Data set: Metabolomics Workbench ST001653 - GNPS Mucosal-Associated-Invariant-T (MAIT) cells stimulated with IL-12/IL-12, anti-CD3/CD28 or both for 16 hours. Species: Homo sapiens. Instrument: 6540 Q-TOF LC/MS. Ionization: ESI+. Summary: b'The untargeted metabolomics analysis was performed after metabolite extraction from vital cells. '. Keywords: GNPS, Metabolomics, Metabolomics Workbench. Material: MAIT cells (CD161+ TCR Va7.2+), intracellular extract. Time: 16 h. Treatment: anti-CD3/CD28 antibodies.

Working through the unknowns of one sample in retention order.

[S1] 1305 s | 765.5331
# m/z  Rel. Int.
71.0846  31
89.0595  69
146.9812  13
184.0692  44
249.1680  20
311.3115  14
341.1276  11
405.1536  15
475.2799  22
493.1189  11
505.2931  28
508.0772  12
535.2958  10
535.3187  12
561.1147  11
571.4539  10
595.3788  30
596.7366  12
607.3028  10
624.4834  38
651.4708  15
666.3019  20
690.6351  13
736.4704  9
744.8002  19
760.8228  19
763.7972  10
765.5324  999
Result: Fragments with one fitting formula: 89.0595 C4H9O2+, 71.0846 C5H11+. Commonly read as 89.0595 (polyethylene glycol unit), though other structures fit.

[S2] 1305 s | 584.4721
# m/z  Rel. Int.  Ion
71.0849  127  C5H11+
73.0648  105  C4H9O+
85.1010  401  C6H13+
89.0604  691  C4H9O2+
90.9760  71
97.0999  134
125.1321  219  C9H17+
133.0853  999  C6H13O3+
169.0450  71
175.0957  100  C8H15O4+
177.1144  318  C11H15NO+•
178.1114  137
214.0160  133
226.9494  83
261.2229  83
267.1821  151  C15H25NO3+•
327.2451  103
329.3038  105
332.9147  82
341.2637  91
371.2270  208  C16H35O9+
416.7776  199
435.3648  111
474.1192  97
479.3972  118  C29H53NO4+•
567.4479  472  C30H63O9+ (loss of NH3)
568.4476  100
584.4777  153  C30H66NO9+ precursor
Result: Tentative composition C30H66NO9+. Confidence 0.75.

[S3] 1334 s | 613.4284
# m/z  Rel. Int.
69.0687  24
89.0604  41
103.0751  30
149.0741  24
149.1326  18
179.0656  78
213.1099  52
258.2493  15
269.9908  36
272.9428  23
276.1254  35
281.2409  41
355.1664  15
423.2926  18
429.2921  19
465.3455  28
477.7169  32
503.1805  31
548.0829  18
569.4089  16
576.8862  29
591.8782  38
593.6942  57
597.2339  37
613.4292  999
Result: Fragments with one fitting formula: 149.1326 C11H17+, 89.0604 C4H9O2+. Commonly read as 89.0604 (polyethylene glycol unit), though other structures fit.

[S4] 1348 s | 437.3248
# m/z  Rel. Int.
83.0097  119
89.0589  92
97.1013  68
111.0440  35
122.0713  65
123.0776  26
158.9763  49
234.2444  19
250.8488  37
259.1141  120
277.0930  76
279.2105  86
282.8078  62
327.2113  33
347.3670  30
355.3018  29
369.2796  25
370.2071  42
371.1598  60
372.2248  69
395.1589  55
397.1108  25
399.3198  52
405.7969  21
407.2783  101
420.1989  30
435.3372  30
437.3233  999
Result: Precursor loses C8H13NO5 to 234.2444. Fragments with one fitting formula: 97.1013 C7H13+, 89.0589 C4H9O2+. Commonly read as 89.0589 (polyethylene glycol unit), though other structures fit.

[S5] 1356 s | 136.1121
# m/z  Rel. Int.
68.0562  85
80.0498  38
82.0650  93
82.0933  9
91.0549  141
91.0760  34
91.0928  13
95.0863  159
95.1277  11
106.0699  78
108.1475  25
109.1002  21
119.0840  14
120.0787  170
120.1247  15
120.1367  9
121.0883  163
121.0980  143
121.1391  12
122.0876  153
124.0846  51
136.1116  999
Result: Composition C9H14N+; not identified further.

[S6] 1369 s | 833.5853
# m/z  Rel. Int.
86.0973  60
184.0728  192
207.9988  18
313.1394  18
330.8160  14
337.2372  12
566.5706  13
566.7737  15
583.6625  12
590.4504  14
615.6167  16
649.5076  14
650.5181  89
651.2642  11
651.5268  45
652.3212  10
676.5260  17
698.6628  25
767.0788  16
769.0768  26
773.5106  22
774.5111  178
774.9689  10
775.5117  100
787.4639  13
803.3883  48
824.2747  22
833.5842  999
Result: Tentative composition C46H84NNaO8P+. What was isolated is the M+1 isotope of that ion. Confidence 0.58.

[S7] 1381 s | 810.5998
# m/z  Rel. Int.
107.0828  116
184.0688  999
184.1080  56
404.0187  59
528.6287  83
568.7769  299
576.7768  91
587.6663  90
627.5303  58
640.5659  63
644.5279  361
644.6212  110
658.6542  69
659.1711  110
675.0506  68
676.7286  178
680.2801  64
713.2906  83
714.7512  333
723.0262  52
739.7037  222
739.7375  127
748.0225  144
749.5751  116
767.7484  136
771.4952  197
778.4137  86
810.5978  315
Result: Composition C46H85NO8P+; not identified further.

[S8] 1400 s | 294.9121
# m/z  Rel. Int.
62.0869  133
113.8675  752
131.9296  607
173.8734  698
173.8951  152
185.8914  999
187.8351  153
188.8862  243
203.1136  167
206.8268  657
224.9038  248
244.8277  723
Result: Likely inorganic or metal-containing ion. Confidence 0.65.

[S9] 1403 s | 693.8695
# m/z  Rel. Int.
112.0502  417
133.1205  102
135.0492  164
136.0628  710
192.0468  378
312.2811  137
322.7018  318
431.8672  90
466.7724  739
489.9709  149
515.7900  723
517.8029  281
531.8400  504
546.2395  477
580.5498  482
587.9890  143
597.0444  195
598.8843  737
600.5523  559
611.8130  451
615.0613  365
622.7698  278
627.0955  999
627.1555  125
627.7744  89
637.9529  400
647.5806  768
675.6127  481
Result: Likely inorganic or metal-containing ion. Confidence 0.65.

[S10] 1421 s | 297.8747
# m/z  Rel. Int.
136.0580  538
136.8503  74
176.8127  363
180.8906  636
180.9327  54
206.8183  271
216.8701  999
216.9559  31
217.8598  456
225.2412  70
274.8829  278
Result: Likely inorganic or metal-containing ion. Confidence 0.65.

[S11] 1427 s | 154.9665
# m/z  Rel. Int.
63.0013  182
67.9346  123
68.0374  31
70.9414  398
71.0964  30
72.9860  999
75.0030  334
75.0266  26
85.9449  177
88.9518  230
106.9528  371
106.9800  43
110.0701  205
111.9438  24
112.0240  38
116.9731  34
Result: Likely inorganic or metal-containing ion. This scan alone may not settle the call. Confidence 0.76.

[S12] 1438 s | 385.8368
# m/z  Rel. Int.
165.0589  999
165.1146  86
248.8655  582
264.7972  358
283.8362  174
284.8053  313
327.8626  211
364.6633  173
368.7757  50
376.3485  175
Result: Likely inorganic or metal-containing ion. Confidence 0.65.

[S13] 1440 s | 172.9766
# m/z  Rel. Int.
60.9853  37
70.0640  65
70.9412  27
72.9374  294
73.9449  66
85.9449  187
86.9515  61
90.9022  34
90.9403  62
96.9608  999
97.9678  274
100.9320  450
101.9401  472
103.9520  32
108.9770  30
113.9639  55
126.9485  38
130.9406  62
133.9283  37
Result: Likely inorganic or metal-containing ion. Confidence 0.80.
